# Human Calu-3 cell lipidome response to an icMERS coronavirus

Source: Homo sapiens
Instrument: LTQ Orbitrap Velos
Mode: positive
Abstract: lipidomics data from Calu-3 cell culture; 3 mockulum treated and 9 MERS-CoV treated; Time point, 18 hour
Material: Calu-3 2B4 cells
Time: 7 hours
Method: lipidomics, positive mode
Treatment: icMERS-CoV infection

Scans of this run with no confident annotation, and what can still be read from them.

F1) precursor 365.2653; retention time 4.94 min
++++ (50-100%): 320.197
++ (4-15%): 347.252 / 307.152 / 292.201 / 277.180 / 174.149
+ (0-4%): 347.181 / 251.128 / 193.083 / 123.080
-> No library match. No confident formula.

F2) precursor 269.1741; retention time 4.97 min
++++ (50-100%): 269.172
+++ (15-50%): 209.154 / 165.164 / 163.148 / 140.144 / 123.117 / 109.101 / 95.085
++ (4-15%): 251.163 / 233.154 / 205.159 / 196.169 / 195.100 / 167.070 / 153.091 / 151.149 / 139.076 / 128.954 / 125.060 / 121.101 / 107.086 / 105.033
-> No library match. No confident formula. Neutral losses: 2 H2O to 233.154, C2H4O2 to 209.154, CH2O2 + H2O to 205.159, C6H10O4 to 123.117. Small ions: 165.164 C12H21+, 163.148 C12H19+, 151.149 C11H19+, 140.144 C9H18N+, 125.060 C7H9O2+, 123.117 C9H15+, 121.101 C9H13+, 109.101 C8H13+, 107.086 C8H11+, 95.085 C7H11+.

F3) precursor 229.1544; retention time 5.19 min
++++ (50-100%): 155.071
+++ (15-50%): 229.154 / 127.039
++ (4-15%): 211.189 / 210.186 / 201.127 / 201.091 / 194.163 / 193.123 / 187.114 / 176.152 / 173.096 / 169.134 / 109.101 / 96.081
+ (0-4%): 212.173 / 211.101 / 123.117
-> Ion formula C11H21N2O3+; adduct and structure open. This scan alone may not settle the call. Estimated probability 0.91.
Assigned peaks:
  m/z 96.081 C6H10N+ loss of C5H11NO3
  m/z 109.101 C8H13+ loss of C3H8N2O3
  m/z 127.039 C6H7O3+ loss of C5H14N2
  m/z 155.071 C8H11O3+ loss of C3H10N2
  m/z 169.134 C9H17N2O+ loss of C2H4O2
  m/z 229.154 C11H21N2O3+ (precursor)

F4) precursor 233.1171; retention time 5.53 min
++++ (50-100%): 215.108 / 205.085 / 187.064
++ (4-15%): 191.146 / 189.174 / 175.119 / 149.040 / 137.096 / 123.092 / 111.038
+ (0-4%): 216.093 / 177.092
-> Ion formula C14H17O3+; adduct and structure open. This scan alone may not settle the call. Estimated probability 0.97.
Assigned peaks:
  m/z 137.096 C9H13O+ loss of C5H4O2
  m/z 205.085 C12H13O3+ loss of C2H4
  m/z 215.108 C14H15O2+ loss of H2O

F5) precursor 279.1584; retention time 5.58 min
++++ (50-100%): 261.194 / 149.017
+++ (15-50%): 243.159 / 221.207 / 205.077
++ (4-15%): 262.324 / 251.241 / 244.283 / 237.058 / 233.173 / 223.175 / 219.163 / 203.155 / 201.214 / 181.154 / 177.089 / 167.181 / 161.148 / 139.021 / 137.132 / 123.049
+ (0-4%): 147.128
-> Ion formula C16H23O4+; adduct and structure open. This scan alone may not settle the call. Much of the strong signal is not assigned to this ion.

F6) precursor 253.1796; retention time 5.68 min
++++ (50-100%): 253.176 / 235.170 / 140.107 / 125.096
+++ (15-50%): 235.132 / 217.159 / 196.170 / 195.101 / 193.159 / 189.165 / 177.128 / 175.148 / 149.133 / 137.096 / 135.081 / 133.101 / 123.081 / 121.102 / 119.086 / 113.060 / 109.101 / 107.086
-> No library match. No confident formula. Neutral losses: H2O to 235.170, 2 H2O to 217.159, C2H4O2 to 193.159, CH2O2 + H2O to 189.165. Small ions: 149.133 C11H17+, 137.096 C9H13O+, 135.081 C9H11O+, 133.101 C10H13+, 125.096 C8H13O+, 123.081 C8H11O+, 121.102 C9H13+, 119.086 C9H11+, 113.060 C6H9O2+, 109.101 C8H13+, 107.086 C8H11+.

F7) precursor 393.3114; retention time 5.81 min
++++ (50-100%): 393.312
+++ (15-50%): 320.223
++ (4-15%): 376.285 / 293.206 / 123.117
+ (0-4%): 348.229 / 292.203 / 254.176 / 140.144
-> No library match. Candidate ion formulas, none certain: C23H41N2O3+ (score 0.83, explains 77%). The first would be C23H40N2O3 as [M+H]+. Assuming C23H41N2O3+: assigned ions: 376.285 C23H38NO3+, 320.223 C19H30NO3+, 254.176 C14H24NO3+, 140.144 C9H18N+, 123.117 C9H15+. Neutral losses: NH3 to 376.285.

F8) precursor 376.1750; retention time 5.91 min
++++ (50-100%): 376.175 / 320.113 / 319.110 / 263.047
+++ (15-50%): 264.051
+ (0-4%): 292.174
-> Best ion formula, uncertain: C20H26NO6+. This scan alone may not settle the call.

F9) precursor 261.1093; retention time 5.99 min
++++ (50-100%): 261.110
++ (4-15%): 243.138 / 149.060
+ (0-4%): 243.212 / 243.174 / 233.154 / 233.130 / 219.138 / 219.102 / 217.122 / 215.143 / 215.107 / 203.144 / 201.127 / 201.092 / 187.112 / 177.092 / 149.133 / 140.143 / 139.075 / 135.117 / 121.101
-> Ion formula C13H18NaO4+; adduct and structure open. Another ion of the same compound would help confirm this.

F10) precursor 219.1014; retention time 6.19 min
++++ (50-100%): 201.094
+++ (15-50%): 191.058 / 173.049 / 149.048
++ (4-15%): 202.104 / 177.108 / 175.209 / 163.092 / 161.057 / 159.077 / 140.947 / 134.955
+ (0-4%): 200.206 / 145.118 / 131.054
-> Ion formula C13H15O3+; adduct and structure open. This scan alone may not settle the call. Much of the strong signal is not assigned to this ion.

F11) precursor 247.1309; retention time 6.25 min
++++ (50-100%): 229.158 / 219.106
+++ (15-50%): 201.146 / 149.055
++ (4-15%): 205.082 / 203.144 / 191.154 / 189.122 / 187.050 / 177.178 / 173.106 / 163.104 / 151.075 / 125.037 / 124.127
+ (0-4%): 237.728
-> Best ion formula, uncertain: C15H19O3+. This scan alone may not settle the call. Much of the strong signal is not assigned to this ion.

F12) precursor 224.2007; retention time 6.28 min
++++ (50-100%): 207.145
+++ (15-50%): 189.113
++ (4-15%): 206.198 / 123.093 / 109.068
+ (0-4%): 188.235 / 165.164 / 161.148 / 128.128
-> Ion formula C14H26NO+; adduct and structure open. This scan alone may not settle the call. Much of the strong signal is not assigned to this ion.

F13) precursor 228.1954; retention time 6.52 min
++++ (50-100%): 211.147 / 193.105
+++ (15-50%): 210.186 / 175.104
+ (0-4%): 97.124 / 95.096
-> Best ion formula, uncertain: C13H26NO2+. Much of the strong signal is not assigned to this ion.

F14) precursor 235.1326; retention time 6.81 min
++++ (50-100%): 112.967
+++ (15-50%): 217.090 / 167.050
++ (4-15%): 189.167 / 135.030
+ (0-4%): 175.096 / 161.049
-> Ion formula C14H19O3+; adduct and structure open. This scan alone may not settle the call. Much of the strong signal is not assigned to this ion.

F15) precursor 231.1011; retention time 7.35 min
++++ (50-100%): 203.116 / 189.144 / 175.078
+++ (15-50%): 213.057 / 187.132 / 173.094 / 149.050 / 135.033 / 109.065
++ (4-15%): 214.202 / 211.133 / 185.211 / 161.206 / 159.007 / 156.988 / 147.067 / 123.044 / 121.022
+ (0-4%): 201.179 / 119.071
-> Ion formula C14H15O3+; adduct and structure open. This scan alone may not settle the call. Much of the strong signal is not assigned to this ion.
